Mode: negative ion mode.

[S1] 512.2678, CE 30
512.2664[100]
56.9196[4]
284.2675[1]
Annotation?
Tentative composition C26H42NO7S-. Possibly formed in the source. RT 4.5 min.

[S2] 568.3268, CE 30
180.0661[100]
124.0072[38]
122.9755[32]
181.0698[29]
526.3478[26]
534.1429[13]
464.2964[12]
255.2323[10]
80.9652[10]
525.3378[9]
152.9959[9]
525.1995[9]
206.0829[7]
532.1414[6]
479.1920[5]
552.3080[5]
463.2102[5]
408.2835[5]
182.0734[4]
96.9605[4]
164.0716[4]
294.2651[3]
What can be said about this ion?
Likely formula C33H47NO7 ([M-H]-, ion C33H46NO7-). Much of the strong signal is not assigned to this ion. RT 4.5 min.

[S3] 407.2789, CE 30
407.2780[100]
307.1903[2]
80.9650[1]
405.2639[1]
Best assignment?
Tentative composition C24H39O5-. Possibly formed in the source. RT 4.5 min.
Assigned peaks: 407.2780 precursor; 307.1903 C18H27O4-

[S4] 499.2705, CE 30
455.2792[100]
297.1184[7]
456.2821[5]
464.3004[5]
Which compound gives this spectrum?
Tentative composition C30H35N4O3-. The spectrum may be mixed. RT 4.5 min.

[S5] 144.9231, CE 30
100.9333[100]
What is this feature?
Likely inorganic or metal-containing ion. A better scan would help confirm this. RT 4.5 min.

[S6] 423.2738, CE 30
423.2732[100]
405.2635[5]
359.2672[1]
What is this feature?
Ion formula C24H39O6-; adduct and structure open. A better scan would help confirm this. RT 4.5 min.
Assigned peaks: 423.2732 precursor; 405.2635 C24H37O5- loss of H2O

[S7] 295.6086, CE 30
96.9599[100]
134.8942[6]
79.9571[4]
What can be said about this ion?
Likely multiply charged ion. This ion alone may not settle the call. RT 4.5 min.

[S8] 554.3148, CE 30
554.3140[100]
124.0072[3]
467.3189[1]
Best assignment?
Likely formula C29H49NO7S ([M-H]-, ion C29H48NO7S-). A better scan would help confirm this. RT 4.5 min.
Assigned peaks: 554.3140 precursor; 467.3189 C27H47O4S- loss of C2HNO3; 124.0072 C2H6NO3S-

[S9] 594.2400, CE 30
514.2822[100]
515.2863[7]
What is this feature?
Likely formula C26H45NO10S2 ([M-H]-, ion C26H44NO10S2-). Class: Steroids and steroid derivatives. RT 4.5 min.
Assigned peaks: 514.2822 C26H44NO7S- loss of SO3
Ranked candidates for C26H45NO10S2 [M-H]-: CC(CCC(=O)NCCS(=O)(=O)O)C1CCC2C3C(OS(=O)(=O)O)CC4CC(O)CCC4(C)C3CC(O)C12C (0.12); CC(CCC(=O)NCCS(=O)(=O)O)C1CCC2C3C(OS(=O)(=O)O)C(O)C4CC(O)CCC4(C)C3CCC12C (0.10); 3-Sulfocholyltaurine, CC(CCC(=O)NCCS(=O)(=O)O)C1CCC2C3C(O)CC4CC(OS(=O)(=O)O)CCC4(C)C3CC(O)C12C (0.10); not listed (0.68)

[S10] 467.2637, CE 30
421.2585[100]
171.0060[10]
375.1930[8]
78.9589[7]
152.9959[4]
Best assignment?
Tentative composition C25H39O8-. This ion alone may not settle the call. RT 4.5 min.
Assigned peaks: 421.2585 C24H37O6- loss of CH2O2

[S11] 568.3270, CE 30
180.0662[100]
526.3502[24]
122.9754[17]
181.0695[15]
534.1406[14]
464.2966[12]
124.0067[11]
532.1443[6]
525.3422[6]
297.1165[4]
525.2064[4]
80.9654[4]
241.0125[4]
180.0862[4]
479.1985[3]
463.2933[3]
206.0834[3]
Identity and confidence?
Likely formula C33H47NO7 ([M-H]-, ion C33H46NO7-). Class: Steroids and steroid derivatives. RT 4.5 min.
Assigned peaks: 180.0662 C9H10NO3-
Ranked candidates for C33H47NO7 [M-H]-: CC(CCC(=O)NC(Cc1ccc(O)cc1)C(=O)O)C1CCC2C3C(O)CC4CC(=O)CCC4(C)C3CC(O)C12C (in silico) (0.10); CC(CCC(=O)NC(Cc1ccc(O)cc1)C(=O)O)C1CCC2C3C(=O)C(O)C4CC(O)CCC4(C)C3CCC12C (in silico) (0.04); not listed (0.86)

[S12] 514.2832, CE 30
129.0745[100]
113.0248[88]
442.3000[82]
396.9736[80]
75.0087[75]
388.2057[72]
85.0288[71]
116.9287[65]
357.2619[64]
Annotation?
Tentative composition C26H44NO7S-. Possibly formed in the source. RT 4.5 min.
Assigned peaks: 442.3000 C24H44NO4S- loss of C2O3; 357.2619 C24H37S-; 129.0745 C7H13S-; 113.0248 C5H5O3-; 85.0288 C4H5O2-; 75.0087 C2H3O3-

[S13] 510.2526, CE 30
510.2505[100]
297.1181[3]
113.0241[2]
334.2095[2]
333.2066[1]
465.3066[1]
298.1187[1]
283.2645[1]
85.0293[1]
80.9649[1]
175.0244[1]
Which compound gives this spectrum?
No annotation. RT 4.5 min.

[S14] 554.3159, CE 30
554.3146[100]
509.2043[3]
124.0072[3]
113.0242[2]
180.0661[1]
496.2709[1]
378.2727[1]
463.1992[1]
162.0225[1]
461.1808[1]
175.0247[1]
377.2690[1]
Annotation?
Likely formula C29H49NO7S ([M-H]-, ion C29H48NO7S-). A better scan would help confirm this. RT 4.5 min.
Assigned peaks: 554.3146 precursor; 377.2690 C23H37O4-; 180.0661 C9H10NO3-; 175.0247 C6H7O6-; 162.0225 C5H8NO3S-; 124.0072 C2H6NO3S-; 113.0242 C5H5O3-

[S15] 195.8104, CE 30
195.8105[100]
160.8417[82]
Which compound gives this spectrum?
Likely inorganic or metal-containing ion. RT 4.5 min.

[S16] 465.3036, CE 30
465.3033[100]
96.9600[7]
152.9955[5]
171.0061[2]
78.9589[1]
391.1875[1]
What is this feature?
Ion formula C26H42NO6-; adduct and structure open. What was isolated is the M+1 isotope of that ion. RT 4.5 min.

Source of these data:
Source: Mus musculus
Mass spectrometer: Thermo Orbitrap Exploris 120
Study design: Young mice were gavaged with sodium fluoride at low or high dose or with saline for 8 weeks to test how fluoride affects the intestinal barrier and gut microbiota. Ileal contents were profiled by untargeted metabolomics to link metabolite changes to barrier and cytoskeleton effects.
Extract: 80% methanol-water
Strain: C57BL/6J
Dose: 24 mg/kg
Treatment: sodium fluoride (gavage)
Time: 8 weeks
Material: ileal contents
Title: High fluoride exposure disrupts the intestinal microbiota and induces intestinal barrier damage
